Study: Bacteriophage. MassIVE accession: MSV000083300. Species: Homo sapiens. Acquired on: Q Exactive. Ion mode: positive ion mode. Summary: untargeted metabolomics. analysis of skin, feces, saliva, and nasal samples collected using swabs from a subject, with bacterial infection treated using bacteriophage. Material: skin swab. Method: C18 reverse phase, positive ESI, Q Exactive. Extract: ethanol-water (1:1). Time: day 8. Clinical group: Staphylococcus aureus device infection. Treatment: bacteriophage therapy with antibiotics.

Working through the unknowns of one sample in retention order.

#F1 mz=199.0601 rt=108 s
peak 140.0470 / 100 (C7H8O3+•);
peak 95.0493 / 53 (C6H7O+ (C3H4O4 lost));
peak 155.0705 / 20 (C8H11O3+ (CO2 lost));
peak 123.0442 / 16 (C7H7O2+ (C2H4O3 lost));
peak 181.0864 / 15;
peak 135.0807 / 11;
peak 163.0757 / 9;
peak 181.0500 / 7 (C9H9O4+ (H2O lost));
peak 99.0442 / 6 (C5H7O2+ (C4H4O3 lost));
peak 153.0914 / 4;
peak 139.0755 / 4
What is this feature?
[M+H]+ of C9H10O5, probably Syringic acid, COc1cc(C(=O)O)cc(OC)c1O. Class: Benzene and substituted derivatives. (p = 0.79).
Structure candidates for C9H10O5 [M+H]+, most likely first: 0.79 Syringic acid, COc1cc(C(=O)O)cc(OC)c1O | 0.21 other

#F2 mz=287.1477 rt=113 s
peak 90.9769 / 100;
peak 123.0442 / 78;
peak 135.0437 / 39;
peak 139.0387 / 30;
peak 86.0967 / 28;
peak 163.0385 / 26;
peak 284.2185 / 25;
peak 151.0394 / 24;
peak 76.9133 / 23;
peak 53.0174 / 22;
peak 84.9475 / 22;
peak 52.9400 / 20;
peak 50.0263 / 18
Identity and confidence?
By mass alone: 123.0442 C7H7O2+, 86.0967 C5H12N+.

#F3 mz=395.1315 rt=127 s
peak 395.1312 / 100 (C17H24NaO9+ precursor);
peak 233.0793 / 16 (C11H14NaO4+ (C6H10O5 lost));
peak 232.0713 / 14 (C11H13NaO4+•);
peak 185.0433 / 5 (C6H10NaO5+);
peak 119.8547 / 4;
peak 57.9753 / 4
Annotation?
Tentatively Syringin, COc1cc(C=CCO)cc(OC)c1OC1OC(CO)C(O)C(O)C1O or a related isomer (C17H24O9, [M+Na]+). (p = 0.63).
Structure candidates for C17H24O9 [M+Na]+, most likely first: 0.38 Syringin, COc1cc(C=CCO)cc(OC)c1OC1OC(CO)C(O)C(O)C1O | 0.08 COc1cc(C=CCO)cc(CO)c1OC1OC(CO)C(O)C(O)C1O | 0.07 COc1cc(C=CCO)c(OC)c(OC2OC(CO)C(O)C(O)C2O)c1 | 0.06 COc1ccc(C=CCO)c(OC)c1OC1OC(CO)C(O)C(O)C1O | 0.41 other

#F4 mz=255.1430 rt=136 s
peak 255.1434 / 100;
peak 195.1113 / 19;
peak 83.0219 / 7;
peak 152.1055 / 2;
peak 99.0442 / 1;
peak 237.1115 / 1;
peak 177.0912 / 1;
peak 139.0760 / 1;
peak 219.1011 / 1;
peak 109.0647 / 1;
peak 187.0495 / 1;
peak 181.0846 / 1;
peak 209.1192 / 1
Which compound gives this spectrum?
By mass alone: 139.0760 C8H11O2+, 109.0647 C7H9O+, 99.0442 C5H7O2+.

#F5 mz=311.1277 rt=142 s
peak 211.0757 / 100 (C14H11O2+ (C5H8O2 lost));
peak 253.0863 / 23 (C16H13O3+ (C3H6O lost));
peak 225.0916 / 13 (C15H13O2+ (C4H6O2 lost));
peak 237.0907 / 8 (C16H13O2+ (C3H6O2 lost));
peak 251.1054 / 6;
peak 275.1074 / 6 (C19H15O2+ (2 H2O lost));
peak 269.1178 / 5 (C17H17O3+ (C2H2O lost))
What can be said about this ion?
Ion C19H19O4+, likely [M+H]+ of C19H18O4; structure open. (p = 0.80).
Structure candidates for C19H18O4 [M+H]+, most likely first: 0.11 O=C1CCc2ccc(O)c(c2)-c2cc(ccc2O)CCC(=O)C1 (in silico) | 0.06 O=C1C=CC(O)Cc2ccc(O)c(c2)-c2cc(ccc2O)CC1 | 0.83 other

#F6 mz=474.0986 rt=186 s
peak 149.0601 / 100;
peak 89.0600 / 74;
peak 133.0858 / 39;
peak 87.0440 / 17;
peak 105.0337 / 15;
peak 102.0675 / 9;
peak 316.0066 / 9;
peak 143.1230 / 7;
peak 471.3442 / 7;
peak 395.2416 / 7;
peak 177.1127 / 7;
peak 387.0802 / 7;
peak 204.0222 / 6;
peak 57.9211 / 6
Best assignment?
By mass alone: 133.0858 C6H13O3+, 89.0600 C4H9O2+, 87.0440 C4H7O2+.

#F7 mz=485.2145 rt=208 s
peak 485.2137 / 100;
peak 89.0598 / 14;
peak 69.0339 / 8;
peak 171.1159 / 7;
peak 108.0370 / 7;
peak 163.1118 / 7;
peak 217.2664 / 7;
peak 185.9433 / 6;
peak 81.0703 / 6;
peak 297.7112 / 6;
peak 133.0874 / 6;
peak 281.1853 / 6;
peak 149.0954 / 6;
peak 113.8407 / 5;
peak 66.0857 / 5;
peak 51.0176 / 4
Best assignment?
Tentative composition C25H34NaO8+.

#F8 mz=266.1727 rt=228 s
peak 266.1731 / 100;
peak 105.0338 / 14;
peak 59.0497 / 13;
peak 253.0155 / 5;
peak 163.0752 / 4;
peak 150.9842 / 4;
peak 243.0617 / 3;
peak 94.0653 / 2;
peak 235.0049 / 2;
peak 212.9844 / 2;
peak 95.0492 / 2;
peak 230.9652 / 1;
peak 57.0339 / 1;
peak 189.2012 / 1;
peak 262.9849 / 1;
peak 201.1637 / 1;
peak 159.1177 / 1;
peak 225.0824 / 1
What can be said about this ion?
By mass alone: 59.0497 C3H7O+, 57.0339 C3H5O+.

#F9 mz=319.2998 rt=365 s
peak 319.3004 / 100 (C22H39O+ precursor);
peak 95.0857 / 86 (C7H11+);
peak 81.0702 / 76 (C6H9+);
peak 109.1014 / 53 (C8H13+);
peak 67.0547 / 42 (C5H7+);
peak 123.1171 / 26 (C9H15+ (C13H24O lost));
peak 121.1015 / 21 (C9H13+ (C13H26O lost));
peak 301.2899 / 20 (C22H37+ (H2O lost));
peak 83.0859 / 14 (C6H11+);
peak 69.0703 / 14 (C5H9+);
peak 97.1015 / 13 (C7H13+);
peak 107.0855 / 13 (C8H11+);
peak 93.0701 / 12 (C7H9+);
peak 57.0704 / 12 (C4H9+);
peak 135.1172 / 12 (C10H15+ (C12H24O lost));
peak 149.1329 / 10 (C11H17+ (C11H22O lost));
peak 137.1324 / 9 (C10H17+ (C12H22O lost));
peak 71.0859 / 8 (C5H11+)
Annotation?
Ion C22H39O+, likely [M+H-H2O]+ of C22H40O2; structure open. Class: Fatty Acyls. (p = 0.84)

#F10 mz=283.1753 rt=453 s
peak 89.0599 / 100 (C4H9O2+ (C8H18O5 lost));
peak 133.0863 / 47 (C6H13O3+ (C6H14O4 lost));
peak 197.1853 / 8;
peak 140.0155 / 8;
peak 266.7102 / 8;
peak 90.8855 / 6
Best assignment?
Tentatively Hexaethylene glycol, OCCOCCOCCOCCOCCOCCO (C12H26O7, [M+H]+). Class: Organooxygen compounds. (p = 0.64).
Structure candidates for C12H26O7 [M+H]+, most likely first: 0.64 Hexaethylene glycol, OCCOCCOCCOCCOCCOCCO | 0.36 other
